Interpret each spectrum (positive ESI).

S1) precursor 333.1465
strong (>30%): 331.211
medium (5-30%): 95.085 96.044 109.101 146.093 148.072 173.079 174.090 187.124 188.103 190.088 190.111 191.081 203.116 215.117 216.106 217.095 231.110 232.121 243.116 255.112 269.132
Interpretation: Probably not a sample metabolite as such: calcium adduct ion, CaC11H25N4O5+. (p = 0.53). RT 261 s.

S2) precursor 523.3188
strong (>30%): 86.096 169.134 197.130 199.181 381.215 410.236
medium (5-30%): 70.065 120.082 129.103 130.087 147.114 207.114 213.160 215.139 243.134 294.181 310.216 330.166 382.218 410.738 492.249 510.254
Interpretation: Fragments with one fitting formula: 169.134 C9H17N2O+, 130.087 C6H12NO2+, 129.103 C6H13N2O+, 86.096 C5H12N+, 70.065 C4H8N+. Commonly read as 86.096 (leucine or isoleucine immonium), 70.065 (proline immonium), though other structures fit. RT 270 s.

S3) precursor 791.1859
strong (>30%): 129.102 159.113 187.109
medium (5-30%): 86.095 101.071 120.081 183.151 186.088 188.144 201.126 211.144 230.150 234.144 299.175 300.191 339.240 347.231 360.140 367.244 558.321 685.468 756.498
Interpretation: Fragments with one fitting formula: 120.081 C8H10N+, 101.071 C4H9N2O+. RT 278 s.

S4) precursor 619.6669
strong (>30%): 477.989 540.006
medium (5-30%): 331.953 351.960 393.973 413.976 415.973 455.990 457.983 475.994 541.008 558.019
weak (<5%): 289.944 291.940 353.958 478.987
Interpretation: Reads as inorganic or metal-containing ion. (p = 0.80). RT 279 s.

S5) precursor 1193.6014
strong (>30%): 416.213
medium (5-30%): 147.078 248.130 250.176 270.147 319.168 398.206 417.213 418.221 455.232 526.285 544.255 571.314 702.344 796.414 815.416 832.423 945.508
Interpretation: Tentatively the lipid LPI 18:2 (C27H49O12P, [2M+H]+). Another ion of the same compound would help confirm this. (p = 0.55). RT 335 s.

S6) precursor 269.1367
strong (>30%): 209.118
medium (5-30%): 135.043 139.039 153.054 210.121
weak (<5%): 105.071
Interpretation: Ranked ion formulas (unconfirmed): C12H22NaO5+ (57% of fragment height). RT 360 s.

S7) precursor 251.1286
strong (>30%): 135.043 [C8H7O2+] 139.038 [C7H7O3+] 153.055 [C8H9O3+ loss of C6H10O] 209.118 [C12H17O3+ loss of C2H2O]
medium (5-30%): 119.084 121.028 [C7H5O2+] 169.089 191.107 [C12H15O2+ loss of C2H4O2] 210.121
weak (<5%): 93.034 [C6H5O+] 95.087 154.059 189.074 251.130 [C14H19O4+ precursor]
Interpretation: Likely formula C14H18O4 ([M+H]+, ion C14H19O4+). (p = 0.79). RT 360 s.

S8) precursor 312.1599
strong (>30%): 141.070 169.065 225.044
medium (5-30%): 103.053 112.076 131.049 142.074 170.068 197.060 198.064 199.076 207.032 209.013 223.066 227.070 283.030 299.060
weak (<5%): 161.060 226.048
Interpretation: Fragments with one fitting formula: 141.070 C11H9+, 112.076 C6H10NO+. RT 400 s.

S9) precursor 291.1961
strong (>30%): 249.185 [C16H25O2+ loss of C2H2O]
medium (5-30%): 159.116 [C12H15+] 233.153 [C15H21O2+ loss of C3H6O] 234.157 250.189 291.195 [C18H27O3+ precursor]
weak (<5%): 217.157
Interpretation: Tentative composition C18H27O3+. The call may need more than this one scan. (p = 0.77). RT 410 s.

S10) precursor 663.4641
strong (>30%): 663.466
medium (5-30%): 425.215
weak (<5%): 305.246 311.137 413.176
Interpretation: Tentative composition C33H68NaO11+. Another ion of the same compound would help confirm this. RT 485 s.

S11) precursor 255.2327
strong (>30%): 79.053 [C6H7+] 81.070 [C6H9+] 83.085 [C6H11+] 88.075 93.068 95.085 [C7H11+] 97.065 [C6H9O+] 97.101 [C7H13+] 102.091 107.085 [C8H11+] 109.101 [C8H13+] 116.108 119.084 121.102 [C9H13+] 135.117 [C10H15+] 139.111 149.130 163.145
medium (5-30%): 74.060 80.950 111.080 [C7H11O+] 153.092
Interpretation: Tentative composition C16H31O2+. The call may need more than this one scan. (p = 0.70). RT 503 s.

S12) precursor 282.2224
strong (>30%): 134.096 [C9H12N+] 282.222 [C20H28N+ precursor]
medium (5-30%): 135.099 210.127 [C15H16N+ loss of C5H12] 211.135 [C15H17N+•]
Interpretation: [M+H]+ of C20H27N; best candidate, uncertain: N-phenyl-4-(2,4,4-trimethylpentan-2-yl)aniline, CC(C)(C)CC(C)(C)c1ccc(Nc2ccccc2)cc1. (p = 0.58). RT 529 s.
Possible structures for C20H27N [M+H]+ (probability): N-phenyl-4-(2,4,4-trimethylpentan-2-yl)aniline, CC(C)(C)CC(C)(C)c1ccc(Nc2ccccc2)cc1 (0.58); DBDPA, CC(C)(C)c1ccc(Nc2ccc(C(C)(C)C)cc2)cc1 (0.10); 4-(2-methylheptan-2-yl)-N-phenylaniline, CCCCCC(C)(C)c1ccc(Nc2ccccc2)cc1 (0.06); something else (0.26)

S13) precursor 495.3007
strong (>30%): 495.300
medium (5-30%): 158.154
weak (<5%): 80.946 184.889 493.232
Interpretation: The ion is C29H45NaO3P+. Another ion of the same compound would help confirm this. RT 586 s.

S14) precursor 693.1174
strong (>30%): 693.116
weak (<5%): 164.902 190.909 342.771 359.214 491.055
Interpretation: Reads as inorganic or metal-containing ion. (p = 0.65). RT 596 s.

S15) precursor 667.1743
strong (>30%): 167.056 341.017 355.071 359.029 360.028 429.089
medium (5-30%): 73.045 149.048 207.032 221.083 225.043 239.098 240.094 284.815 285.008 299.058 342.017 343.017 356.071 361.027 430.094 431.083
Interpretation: Reads as siloxane background ion. (p = 0.95). RT 600 s.

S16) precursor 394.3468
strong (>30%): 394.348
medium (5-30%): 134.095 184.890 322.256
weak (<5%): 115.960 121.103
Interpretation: Tentative composition C28H44N+. RT 625 s.

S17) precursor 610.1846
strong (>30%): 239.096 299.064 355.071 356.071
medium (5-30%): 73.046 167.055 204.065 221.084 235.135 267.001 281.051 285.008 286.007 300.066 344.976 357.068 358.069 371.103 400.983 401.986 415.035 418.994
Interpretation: Reads as siloxane background ion. (p = 0.95). RT 692 s.

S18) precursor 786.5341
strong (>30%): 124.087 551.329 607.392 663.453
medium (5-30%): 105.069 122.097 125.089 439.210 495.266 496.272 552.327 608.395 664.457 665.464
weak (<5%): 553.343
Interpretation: Fragments with one fitting formula: 124.087 C6H10N3+, 122.097 C8H12N+, 105.069 C8H9+. RT 703 s.

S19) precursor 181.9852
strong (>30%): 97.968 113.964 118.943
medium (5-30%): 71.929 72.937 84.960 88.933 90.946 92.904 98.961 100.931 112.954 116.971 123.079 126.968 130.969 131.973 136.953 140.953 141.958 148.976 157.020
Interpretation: Reads as inorganic or metal-containing ion. (p = 0.80). RT 815 s.

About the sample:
Organism or sample type: Homo sapiens
Instrument: maXis
Run details: clinical group: HIV-, Current MDD; material: blood plasma
Dataset: HNRC Plasma Samples - HIV+ and Control Patients - U19
Repository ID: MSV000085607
